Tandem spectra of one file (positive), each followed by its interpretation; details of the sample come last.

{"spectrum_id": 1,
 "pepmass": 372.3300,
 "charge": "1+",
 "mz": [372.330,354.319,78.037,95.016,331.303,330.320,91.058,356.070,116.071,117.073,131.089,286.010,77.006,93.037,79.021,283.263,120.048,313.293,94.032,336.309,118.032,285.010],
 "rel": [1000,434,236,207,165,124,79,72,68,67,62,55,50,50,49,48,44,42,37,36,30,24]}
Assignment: Precursor loses H2O to 354.319, C2H2O to 330.320. By mass alone: 116.071 C5H10NO2+. tR 719 s.

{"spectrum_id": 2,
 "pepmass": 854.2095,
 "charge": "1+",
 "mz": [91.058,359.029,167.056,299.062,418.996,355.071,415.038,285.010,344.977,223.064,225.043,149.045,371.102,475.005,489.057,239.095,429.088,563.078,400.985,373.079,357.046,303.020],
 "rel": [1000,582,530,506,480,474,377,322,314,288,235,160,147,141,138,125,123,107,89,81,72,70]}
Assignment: Likely siloxane background ion. tR 720 s.

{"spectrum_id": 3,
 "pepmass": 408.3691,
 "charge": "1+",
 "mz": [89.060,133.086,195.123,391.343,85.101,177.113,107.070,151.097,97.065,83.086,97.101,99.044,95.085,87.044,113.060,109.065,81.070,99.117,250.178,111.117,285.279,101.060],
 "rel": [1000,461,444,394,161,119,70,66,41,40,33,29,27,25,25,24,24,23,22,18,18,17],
 "ann": ["","","C8H19O5+","C22H47O5+","C6H13+","","C4H11O3+","C6H15O4+","C6H9O+","","","","","","","","","","","","",""]}
Assignment: [M+NH4]+ of C22H46O5; a weak lead is 2-[2-[2-(2-tetradecoxyethoxy)ethoxy]ethoxy]ethanol, CCCCCCCCCCCCCCOCCOCCOCCOCCO or something close to it. tR 724 s.
Structure candidates for C22H46O5 [M+NH4]+, most likely first: 2-[2-[2-(2-tetradecoxyethoxy)ethoxy]ethoxy]ethanol, CCCCCCCCCCCCCCOCCOCCOCCOCCO: 68% | something else: 32%

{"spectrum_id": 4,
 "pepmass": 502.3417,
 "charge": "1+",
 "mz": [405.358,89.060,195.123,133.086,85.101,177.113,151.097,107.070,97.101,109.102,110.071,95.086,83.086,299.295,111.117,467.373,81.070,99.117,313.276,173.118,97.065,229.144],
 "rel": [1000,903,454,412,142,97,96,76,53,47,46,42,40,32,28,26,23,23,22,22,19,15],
 "ann": ["C23H49O5+","C4H9O2+","C8H19O5+","C6H13O3+","C6H13+","C8H17O4+","C6H15O4+","C4H11O3+","C7H13+","C8H13+","","C7H11+","","","","","","","","","",""]}
Assignment: [M+NH4]+ of C23H48O8S; a weak lead is CCCCCCCCCCCCCCCOCCOCCOCCOCCOS(=O)(=O)O or something close to it. tR 724 s.
Structure candidates for C23H48O8S [M+NH4]+, most likely first: CCCCCCCCCCCCCCCOCCOCCOCCOCCOS(=O)(=O)O: 63% | something else: 37%

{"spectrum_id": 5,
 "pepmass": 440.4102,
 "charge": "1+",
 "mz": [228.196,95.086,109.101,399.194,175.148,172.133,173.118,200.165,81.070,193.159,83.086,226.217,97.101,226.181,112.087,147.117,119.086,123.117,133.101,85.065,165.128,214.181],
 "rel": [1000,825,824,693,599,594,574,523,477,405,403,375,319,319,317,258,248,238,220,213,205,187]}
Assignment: Formula candidates: C27H54NO3+ (90% of fragment height). The first would be C27H53NO3 as [M+H]+. Under C27H54NO3+: fragments: 228.196 C13H26NO2+, 226.217 C14H28NO+, 226.181 C13H24NO2+, 214.181 C12H24NO2+, 200.165 C11H22NO2+, 193.159 C13H21O+, 175.148 C13H19+, 173.118 C9H17O3+, 172.133 C9H18NO2+, 165.128 C11H17O+, 147.117 C11H15+, 133.101 C10H13+, 123.117 C9H15+, 119.086 C9H11+, 109.101 C8H13+, 97.101 C7H13+, 95.086 C7H11+, 85.065 C5H9O+, 83.086 C6H11+, 81.070 C6H9+. tR 727 s.

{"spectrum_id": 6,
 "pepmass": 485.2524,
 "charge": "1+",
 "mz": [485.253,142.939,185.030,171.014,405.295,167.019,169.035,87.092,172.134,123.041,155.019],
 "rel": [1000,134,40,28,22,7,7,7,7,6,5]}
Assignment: Precursor loses SO3 to 405.295. By mass alone: 172.134 C9H18NO2+, 87.092 C4H11N2+. tR 727 s.

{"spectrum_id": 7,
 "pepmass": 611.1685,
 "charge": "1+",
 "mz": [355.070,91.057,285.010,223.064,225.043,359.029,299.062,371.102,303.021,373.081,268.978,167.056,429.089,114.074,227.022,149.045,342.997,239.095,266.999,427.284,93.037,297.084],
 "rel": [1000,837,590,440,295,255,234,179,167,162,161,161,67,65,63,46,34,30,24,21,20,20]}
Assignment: Likely siloxane background ion. tR 729 s.

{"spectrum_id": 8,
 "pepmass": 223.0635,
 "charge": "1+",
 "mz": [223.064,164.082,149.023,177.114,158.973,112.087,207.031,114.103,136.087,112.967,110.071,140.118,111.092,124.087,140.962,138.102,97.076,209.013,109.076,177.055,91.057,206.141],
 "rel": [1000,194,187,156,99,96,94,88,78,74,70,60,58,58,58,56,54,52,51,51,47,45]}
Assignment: By mass alone: 124.087 C6H10N3+, 111.092 C6H11N2+, 110.071 C5H8N3+, 109.076 C6H9N2+, 97.076 C5H9N2+. tR 730 s.

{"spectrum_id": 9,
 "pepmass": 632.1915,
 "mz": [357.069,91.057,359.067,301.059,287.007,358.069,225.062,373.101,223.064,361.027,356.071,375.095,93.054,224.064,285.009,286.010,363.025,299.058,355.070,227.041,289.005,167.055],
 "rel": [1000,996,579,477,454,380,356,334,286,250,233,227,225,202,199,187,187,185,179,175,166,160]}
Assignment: By mass alone: 93.054 C3H9O3+. tR 731 s.

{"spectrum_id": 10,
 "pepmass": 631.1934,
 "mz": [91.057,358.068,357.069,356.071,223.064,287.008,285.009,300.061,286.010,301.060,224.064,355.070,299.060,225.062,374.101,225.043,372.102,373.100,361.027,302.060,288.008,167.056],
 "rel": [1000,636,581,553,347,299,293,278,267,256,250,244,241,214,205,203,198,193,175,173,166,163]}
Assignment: No annotation. tR 732 s.

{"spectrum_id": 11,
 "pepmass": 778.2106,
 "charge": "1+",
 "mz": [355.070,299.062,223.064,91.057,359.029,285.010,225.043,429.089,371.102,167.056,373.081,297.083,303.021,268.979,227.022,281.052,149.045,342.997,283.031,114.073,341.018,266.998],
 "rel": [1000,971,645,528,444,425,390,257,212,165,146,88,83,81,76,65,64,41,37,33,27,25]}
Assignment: Likely siloxane background ion. tR 733 s.

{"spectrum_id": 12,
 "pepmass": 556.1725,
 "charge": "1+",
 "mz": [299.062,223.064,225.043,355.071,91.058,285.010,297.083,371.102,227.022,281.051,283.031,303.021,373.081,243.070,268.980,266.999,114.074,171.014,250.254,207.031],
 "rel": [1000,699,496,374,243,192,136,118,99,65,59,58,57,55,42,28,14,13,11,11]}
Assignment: Likely siloxane background ion. tR 734 s.

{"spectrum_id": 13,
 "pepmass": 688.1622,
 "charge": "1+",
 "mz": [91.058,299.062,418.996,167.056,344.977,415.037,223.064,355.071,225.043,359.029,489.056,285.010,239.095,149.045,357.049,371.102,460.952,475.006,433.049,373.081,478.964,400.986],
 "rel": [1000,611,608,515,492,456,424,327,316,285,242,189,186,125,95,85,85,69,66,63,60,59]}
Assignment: Likely siloxane background ion. tR 735 s.

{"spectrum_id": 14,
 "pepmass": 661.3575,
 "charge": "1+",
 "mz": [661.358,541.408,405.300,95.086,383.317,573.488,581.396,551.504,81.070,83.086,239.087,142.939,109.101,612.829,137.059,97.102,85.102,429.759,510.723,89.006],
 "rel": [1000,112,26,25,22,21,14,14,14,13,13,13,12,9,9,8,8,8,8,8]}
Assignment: By mass alone: 109.101 C8H13+, 97.102 C7H13+, 95.086 C7H11+, 85.102 C6H13+, 83.086 C6H11+, 81.070 C6H9+. tR 740 s.

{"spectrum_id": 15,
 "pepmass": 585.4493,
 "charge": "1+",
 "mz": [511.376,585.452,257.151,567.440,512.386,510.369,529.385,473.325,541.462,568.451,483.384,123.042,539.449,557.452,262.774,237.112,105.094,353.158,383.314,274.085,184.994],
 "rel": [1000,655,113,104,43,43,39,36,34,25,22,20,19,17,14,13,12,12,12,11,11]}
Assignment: Formula candidates: C35H62NaO5+ (77% of fragment height). Precursor loses H2O to 567.440. tR 742 s.

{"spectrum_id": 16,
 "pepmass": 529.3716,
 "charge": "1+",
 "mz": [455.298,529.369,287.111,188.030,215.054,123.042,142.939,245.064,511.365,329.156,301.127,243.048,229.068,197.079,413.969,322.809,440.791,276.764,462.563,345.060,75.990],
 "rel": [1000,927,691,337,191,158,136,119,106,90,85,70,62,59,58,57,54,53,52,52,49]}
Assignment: Formula candidates: C27H54NaO8+ (68% of fragment height). tR 749 s.

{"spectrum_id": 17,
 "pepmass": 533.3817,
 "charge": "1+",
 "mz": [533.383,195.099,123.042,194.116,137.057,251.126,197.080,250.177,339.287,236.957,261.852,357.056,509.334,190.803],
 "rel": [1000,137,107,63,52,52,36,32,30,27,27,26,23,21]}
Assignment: Formula candidates: C30H54NaO6+ (71% of fragment height). tR 752 s.

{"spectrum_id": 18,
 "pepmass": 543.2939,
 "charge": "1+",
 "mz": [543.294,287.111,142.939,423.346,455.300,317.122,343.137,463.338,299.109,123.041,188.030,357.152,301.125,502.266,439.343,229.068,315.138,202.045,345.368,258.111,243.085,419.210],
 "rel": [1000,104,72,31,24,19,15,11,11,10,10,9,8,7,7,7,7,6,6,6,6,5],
 "ann": ["C29H44NaO8+ (precursor)","C11H20NaO7+","","","","","C14H24NaO8+","","C12H20NaO7+","C5H8NaO2+","","C15H26NaO8+","C12H22NaO7+","","","C8H14NaO6+","","","","","C9H16NaO6+",""]}
Assignment: Tentative composition C29H44NaO8+. tR 753 s.

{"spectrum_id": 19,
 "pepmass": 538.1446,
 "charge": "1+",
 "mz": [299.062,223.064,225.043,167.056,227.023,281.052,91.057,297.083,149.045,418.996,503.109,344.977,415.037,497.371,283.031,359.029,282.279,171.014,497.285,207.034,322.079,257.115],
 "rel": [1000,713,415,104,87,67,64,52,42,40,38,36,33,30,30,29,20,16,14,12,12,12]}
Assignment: Likely siloxane background ion. tR 754 s.

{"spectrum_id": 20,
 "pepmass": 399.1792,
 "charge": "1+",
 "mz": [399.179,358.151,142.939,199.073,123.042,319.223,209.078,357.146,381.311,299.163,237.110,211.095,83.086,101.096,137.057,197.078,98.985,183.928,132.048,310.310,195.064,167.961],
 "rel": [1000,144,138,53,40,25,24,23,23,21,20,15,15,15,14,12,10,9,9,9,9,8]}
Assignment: Precursor loses SO3 to 319.223. By mass alone: 101.096 C6H13O+, 83.086 C6H11+. tR 759 s.

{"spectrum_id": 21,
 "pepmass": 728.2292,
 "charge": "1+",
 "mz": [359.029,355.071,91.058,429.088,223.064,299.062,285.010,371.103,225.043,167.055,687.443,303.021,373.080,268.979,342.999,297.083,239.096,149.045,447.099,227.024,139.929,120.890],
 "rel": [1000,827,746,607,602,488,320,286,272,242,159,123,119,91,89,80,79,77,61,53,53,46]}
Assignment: Likely siloxane background ion. tR 765 s.

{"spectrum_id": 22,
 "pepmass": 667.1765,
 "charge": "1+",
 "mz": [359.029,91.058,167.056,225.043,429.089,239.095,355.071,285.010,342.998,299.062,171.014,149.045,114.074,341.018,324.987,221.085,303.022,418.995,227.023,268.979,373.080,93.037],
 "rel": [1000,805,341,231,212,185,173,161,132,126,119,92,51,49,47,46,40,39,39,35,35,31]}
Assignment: Likely siloxane background ion. tR 766 s.

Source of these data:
MS platform: Q Exactive
Run type: blank
Method: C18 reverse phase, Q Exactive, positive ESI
Data set: Lab ETNP 2017 and 2018
MassIVE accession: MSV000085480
